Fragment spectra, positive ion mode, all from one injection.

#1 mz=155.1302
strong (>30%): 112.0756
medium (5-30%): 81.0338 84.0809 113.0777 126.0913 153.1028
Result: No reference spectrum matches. Formula: undetermined. Fragments with one fitting formula: 84.0809 C5H10N+. Elutes at 540 s.

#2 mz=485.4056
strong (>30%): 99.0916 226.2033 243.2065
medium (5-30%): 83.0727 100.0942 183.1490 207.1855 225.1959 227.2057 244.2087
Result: Possibly a dimer of the ion at 243.2065. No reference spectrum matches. Formula: undetermined. Fragments with one fitting formula: 99.0916 C5H11N2+. Elutes at 529 s.

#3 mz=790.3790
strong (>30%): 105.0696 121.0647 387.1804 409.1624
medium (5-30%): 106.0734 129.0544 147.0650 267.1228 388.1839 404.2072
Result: C44H56NO12+; most likely C22H26O6 as [2M+NH4]+. No structure assigned. Another ion of the same compound would help confirm this. Elutes at 546 s.
Peaks: 409.1624 = C24H25O6+; 404.2072 = C22H30NO6+; 387.1804 = C22H27O6+; 267.1228 = C14H19O5+; 147.0650 = C6H11O4+; 129.0544 = C6H9O3+; 121.0647 = C8H9O+; 105.0696 = C8H9+

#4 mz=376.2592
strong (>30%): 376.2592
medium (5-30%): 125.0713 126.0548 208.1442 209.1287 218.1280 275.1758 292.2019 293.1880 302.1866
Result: Likely CC(C)(C)C(=O)Nc1cc(NC(=O)C(C)(C)C)cc(NC(=O)C(C)(C)C)c1 (C21H33N3O3, [M+H]+). Elutes at 570 s.
Chance of each structure for C21H33N3O3 [M+H]+: CC(C)(C)C(=O)Nc1cc(NC(=O)C(C)(C)C)cc(NC(=O)C(C)(C)C)c1, p=71%; other, p=29%
Peaks: 376.2592 = C21H34N3O3+ precursor; 302.1866 = C17H24N3O2+ (loss of C4H10O); 292.2019 = C16H26N3O2+ (piece *Nc1cc(NC(=O)C(C)(C)C)cc(NC(=O)C(C)(C)C)c1); 275.1758 = C16H23N2O2+ (piece *c1cc(NC(=O)C(C)(C)C)cc(NC(=O)C(C)(C)C)c1); 218.1280 = C12H16N3O+; 209.1287 = C11H17N2O2+; 208.1442 = C11H18N3O+; 126.0548 = C6H8NO2+; 125.0713 = C6H9N2O+

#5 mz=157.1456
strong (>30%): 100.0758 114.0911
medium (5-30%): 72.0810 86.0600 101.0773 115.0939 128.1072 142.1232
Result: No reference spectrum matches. Formula: undetermined. Fragments with one fitting formula: 142.1232 C8H16NO+, 86.0600 C4H8NO+, 72.0810 C4H10N+. Elutes at 552 s.

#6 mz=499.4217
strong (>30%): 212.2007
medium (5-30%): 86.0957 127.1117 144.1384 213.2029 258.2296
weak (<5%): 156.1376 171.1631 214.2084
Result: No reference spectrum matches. Tentative formulas, best first: C27H55N4O4+ (score 0.32, explains 76%). Fragments with one fitting formula: 86.0957 C5H12N+. Elutes at 615 s.

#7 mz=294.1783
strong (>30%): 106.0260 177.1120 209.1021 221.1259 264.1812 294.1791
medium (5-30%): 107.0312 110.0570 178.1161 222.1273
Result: C13H25N3NaO3+; most likely C13H25N3O3 as [M+Na]+. No structure assigned. Another ion of the same compound would help confirm this. Elutes at 544 s.
Peaks: 294.1791 = C13H25N3NaO3+ precursor; 221.1259 = C10H18N2NaO2+ (loss of C3H7NO); 106.0260 = C4H5NNaO+

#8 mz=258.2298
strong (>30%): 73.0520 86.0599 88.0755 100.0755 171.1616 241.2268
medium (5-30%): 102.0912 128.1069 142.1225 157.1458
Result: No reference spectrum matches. Formula: undetermined. Elutes at 613 s.

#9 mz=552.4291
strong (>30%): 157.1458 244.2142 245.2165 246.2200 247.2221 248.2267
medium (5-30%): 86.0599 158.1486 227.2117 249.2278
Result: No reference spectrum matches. Formula: undetermined. Fragments with one fitting formula: 86.0599 C4H8NO+. Elutes at 554 s.

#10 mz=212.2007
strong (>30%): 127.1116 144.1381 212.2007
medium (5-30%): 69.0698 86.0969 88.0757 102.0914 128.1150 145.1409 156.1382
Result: C13H26NO+; most likely C13H25NO as [M+H]+. No structure assigned. Elutes at 624 s.
Chance of each structure for C13H25NO [M+H]+: C=CCCCNC(=O)CCCCCCC (in silico), p=12%; 1-(2-methylpyrrolidin-1-yl)octan-1-one, CCCCCCCC(=O)N1CCCC1C, p=4%; other, p=84%
Peaks: 212.2007 = C13H26NO+ precursor; 156.1382 = C9H18NO+ (loss of C4H8); 144.1381 = C8H18NO+ (loss of C5H8); 127.1116 = C8H15O+ (loss of C5H11N); 102.0914 = C5H12NO+; 88.0757 = C4H10NO+; 86.0969 = C5H12N+; 69.0698 = C5H9+

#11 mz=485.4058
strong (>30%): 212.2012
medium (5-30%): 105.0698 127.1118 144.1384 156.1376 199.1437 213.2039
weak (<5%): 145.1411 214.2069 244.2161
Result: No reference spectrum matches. Tentative formulas, best first: C26H53N4O4+ (score 0.09, explains 79%). Fragments with one fitting formula: 105.0698 C8H9+. Elutes at 624 s.

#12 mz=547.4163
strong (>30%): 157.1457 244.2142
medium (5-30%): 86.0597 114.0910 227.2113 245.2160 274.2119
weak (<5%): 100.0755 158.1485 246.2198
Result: Tentative composition C26H55N6O6+. Elutes at 548 s.
Chance of each structure for C13H27N3O3 [2M+H]+: Fragin, CCCCCCCC(=O)NCC(C(C)C)[N+]([O-])=NO, p=30%; other, p=70%
Peaks: 274.2119 = C13H28N3O3+; 227.2113 = C13H27N2O+; 114.0910 = C6H12NO+; 100.0755 = C5H10NO+; 86.0597 = C4H8NO+

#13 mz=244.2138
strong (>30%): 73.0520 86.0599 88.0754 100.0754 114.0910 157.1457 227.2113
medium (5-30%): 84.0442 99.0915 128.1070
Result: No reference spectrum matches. Tentative formulas, best first: C11H26N5O+ (score 0.30, explains 90%). Fragments with one fitting formula: 99.0915 C5H11N2+. Elutes at 547 s.

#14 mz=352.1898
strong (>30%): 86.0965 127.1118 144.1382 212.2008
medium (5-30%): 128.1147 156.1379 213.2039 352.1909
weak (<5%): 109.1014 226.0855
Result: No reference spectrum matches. Tentative formulas, best first: C14H30N3O5S+ (score 0.22, explains 76%). Fragments with one fitting formula: 86.0965 C5H12N+. Elutes at 630 s.

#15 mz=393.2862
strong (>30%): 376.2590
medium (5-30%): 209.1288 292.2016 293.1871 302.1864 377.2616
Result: [M+NH4]+ of C21H33N3O3; best candidate, uncertain: CC(C)(C)C(=O)Nc1cc(NC(=O)C(C)(C)C)cc(NC(=O)C(C)(C)C)c1. Elutes at 572 s.
Chance of each structure for C21H33N3O3 [M+NH4]+: CC(C)(C)C(=O)Nc1cc(NC(=O)C(C)(C)C)cc(NC(=O)C(C)(C)C)c1, p=67%; N-[3,5-bis(2-methylbutanoylamino)phenyl]-2-methylbutanamide, CCC(C)C(=O)Nc1cc(NC(=O)C(C)CC)cc(NC(=O)C(C)CC)c1, p=5%; other, p=28%
Peaks: 376.2590 = C21H34N3O3+ (loss of NH3); 302.1864 = C19H26O3+•; 293.1871 = C16H25N2O3+; 292.2016 = C16H26N3O2+; 209.1288 = C11H17N2O2+

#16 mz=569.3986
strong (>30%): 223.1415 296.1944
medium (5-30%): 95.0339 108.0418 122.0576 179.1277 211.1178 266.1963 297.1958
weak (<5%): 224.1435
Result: Tentative composition C26H54N6NaO6+. Elutes at 552 s.
Peaks: 223.1415 = C10H20N2NaO2+; 122.0576 = C5H9NNaO+; 108.0418 = C4H7NNaO+; 95.0339 = C2H7O4+

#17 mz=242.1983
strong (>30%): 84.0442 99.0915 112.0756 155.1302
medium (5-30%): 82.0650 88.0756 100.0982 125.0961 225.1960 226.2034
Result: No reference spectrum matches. Tentative formulas, best first: C11H24N5O+ (score 0.09, explains 83%). Fragments with one fitting formula: 99.0915 C5H11N2+. Elutes at 543 s.

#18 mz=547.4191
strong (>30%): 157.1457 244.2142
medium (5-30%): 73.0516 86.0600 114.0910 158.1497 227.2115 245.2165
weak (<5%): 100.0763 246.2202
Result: Tentative composition C26H55N6O6+. Elutes at 636 s.
Chance of each structure for C13H27N3O3 [2M+H]+: Fragin, CCCCCCCC(=O)NCC(C(C)C)[N+]([O-])=NO, p=30%; other, p=70%
Peaks: 227.2115 = C13H27N2O+; 114.0910 = C6H12NO+; 100.0763 = C5H10NO+; 86.0600 = C4H8NO+

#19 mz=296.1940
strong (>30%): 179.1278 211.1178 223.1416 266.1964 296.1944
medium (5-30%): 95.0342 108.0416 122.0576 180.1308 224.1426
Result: Likely Fragin, CCCCCCCC(=O)NCC(C(C)C)[N+]([O-])=NO (C13H27N3O3, [M+Na]+). Another ion of the same compound would help confirm this. Elutes at 564 s.
Peaks: 296.1944 = C13H27N3NaO3+ precursor; 223.1416 = C10H20N2NaO2+ (loss of C3H7NO); 122.0576 = C5H9NNaO+; 108.0416 = C4H7NNaO+

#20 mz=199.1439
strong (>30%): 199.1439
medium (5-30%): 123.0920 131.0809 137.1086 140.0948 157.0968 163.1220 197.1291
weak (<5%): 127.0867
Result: C10H19N2O2+; most likely C10H18N2O2 as [M+H]+. No structure assigned. Elutes at 592 s.
Peaks: 199.1439 = C10H19N2O2+ precursor; 163.1220 = C10H15N2+ (loss of 2 H2O); 157.0968 = C7H13N2O2+ (loss of C3H6); 131.0809 = C5H11N2O2+ (loss of C5H8); 127.0867 = C6H11N2O+ (loss of C4H8O); 123.0920 = C7H11N2+ (loss of C3H8O2)

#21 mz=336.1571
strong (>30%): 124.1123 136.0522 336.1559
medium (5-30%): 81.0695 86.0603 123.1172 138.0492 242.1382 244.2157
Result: Tentative composition C15H27ClNO5+. Elutes at 571 s.
Chance of each structure for C15H26ClNO5 [M+H]+: CC1(C)CC(OC(=O)CCC(=O)O)CC(C)(C)N1OCCCl (in silico), p=15%; other, p=85%
Peaks: 336.1559 = C15H27ClNO5+ precursor; 242.1382 = C12H20NO4+ (loss of C3H7ClO); 136.0522 = C5H11ClNO+; 124.1123 = C8H14N+; 123.1172 = C9H15+; 86.0603 = C4H8NO+; 81.0695 = C6H9+

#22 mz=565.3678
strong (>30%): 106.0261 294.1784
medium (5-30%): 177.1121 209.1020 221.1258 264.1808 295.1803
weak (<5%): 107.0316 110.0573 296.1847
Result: Tentative composition C26H50N6NaO6+. Elutes at 539 s.
Peaks: 110.0573 = C4H9NNaO+; 106.0261 = C4H5NNaO+

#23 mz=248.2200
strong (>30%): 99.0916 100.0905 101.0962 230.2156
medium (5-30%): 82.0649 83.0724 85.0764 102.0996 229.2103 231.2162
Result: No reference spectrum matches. Formula: undetermined. Elutes at 529 s.

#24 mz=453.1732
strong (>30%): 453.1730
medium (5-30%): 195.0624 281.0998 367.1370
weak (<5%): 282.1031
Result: [M+Na]+ of C20H30O10; best candidate, uncertain: CC1CC(=O)OC(C)CC(=O)OC(C)CC(=O)OC(C)CC(=O)OC(C)CC(=O)O1. Elutes at 592 s.
Chance of each structure for C20H30O10 [M+Na]+: CC1CC(=O)OC(C)CC(=O)OC(C)CC(=O)OC(C)CC(=O)OC(C)CC(=O)O1, p=51%; CCC1OC(=O)C(CC)OC(=O)C(CC)OC(=O)C(CC)OC(=O)C(CC)OC1=O, p=4%; other, p=45%
Peaks: 453.1730 = C20H30NaO10+ precursor; 195.0624 = C8H12NaO4+

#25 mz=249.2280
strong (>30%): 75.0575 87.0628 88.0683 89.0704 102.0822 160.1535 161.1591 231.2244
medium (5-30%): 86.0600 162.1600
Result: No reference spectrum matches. Formula: undetermined. Fragments with one fitting formula: 89.0704 C3H9N2O+. Elutes at 553 s.

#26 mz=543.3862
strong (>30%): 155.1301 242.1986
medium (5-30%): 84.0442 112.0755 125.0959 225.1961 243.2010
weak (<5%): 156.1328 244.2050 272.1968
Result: Tentative composition C26H51N6O6+. Elutes at 540 s.
Chance of each structure for C13H25N3O3 [2M+H]+: CCCCCC=CC(=O)NCC(C(C)C)[N+]([O-])=NO (in silico), p=14%; other, p=86%
Peaks: 272.1968 = C13H26N3O3+; 225.1961 = C13H25N2O+; 125.0959 = C8H13O+; 112.0755 = C6H10NO+; 84.0442 = C4H6NO+

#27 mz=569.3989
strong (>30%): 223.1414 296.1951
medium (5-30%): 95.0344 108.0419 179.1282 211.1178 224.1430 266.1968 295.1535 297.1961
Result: Tentative composition C26H54N6NaO6+. Elutes at 630 s.
Peaks: 108.0419 = C4H7NNaO+

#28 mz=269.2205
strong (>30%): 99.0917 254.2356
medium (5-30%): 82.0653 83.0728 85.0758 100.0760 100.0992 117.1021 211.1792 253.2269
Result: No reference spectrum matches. Formula: undetermined. Fragments with one fitting formula: 117.1021 C5H13N2O+, 99.0917 C5H11N2+, 85.0758 C4H9N2+. Elutes at 637 s.

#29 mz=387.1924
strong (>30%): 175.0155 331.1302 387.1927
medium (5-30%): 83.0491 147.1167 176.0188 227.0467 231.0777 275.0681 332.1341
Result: Tentative composition C19H32O6P+. Elutes at 599 s.
Chance of each structure for C19H31O6P [M+H]+: CC(C)(C)c1ccc(OP2(=O)OCC(CO)(CO)CO2)c(C(C)(C)C)c1 (in silico), p=18%; other, p=82%
Peaks: 387.1927 = C19H32O6P+ precursor; 331.1302 = C15H24O6P+ (loss of C4H8); 275.0681 = C11H16O6P+; 231.0777 = C10H16O4P+; 227.0467 = C10H12O4P+; 175.0155 = C6H8O4P+; 147.1167 = C11H15+; 83.0491 = C5H7O+

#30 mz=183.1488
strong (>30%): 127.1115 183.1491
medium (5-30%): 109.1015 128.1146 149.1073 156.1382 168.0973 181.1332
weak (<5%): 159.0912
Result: Likely N-(cyanomethyl)octanamide, CCCCCCCC(=O)NCC#N (C10H18N2O, [M+H]+). Elutes at 528 s.
Chance of each structure for C10H18N2O [M+H]+: N-(cyanomethyl)octanamide, CCCCCCCC(=O)NCC#N, p=72%; other, p=28%
Peaks: 183.1491 = C10H19N2O+ precursor; 156.1382 = C9H18NO+ (loss of HCN); 149.1073 = C9H13N2+ (loss of CH6O); 127.1115 = C8H15O+ (piece *C(=O)CCCCCCC); 109.1015 = C8H13+ (loss of C2H6N2O)

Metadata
Sample origin: Burkholderia cenocepacia
Acquired on: impact II
Sample: strain: K56-2; genotype: wild type; medium: M9 minimal medium; extract: ethyl acetate; method: positive mode, impact II
Title: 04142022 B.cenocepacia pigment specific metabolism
Tags: Burkholderia cenocepacia, pyomelanin, biotransformation, methylthiolation, SCFM2
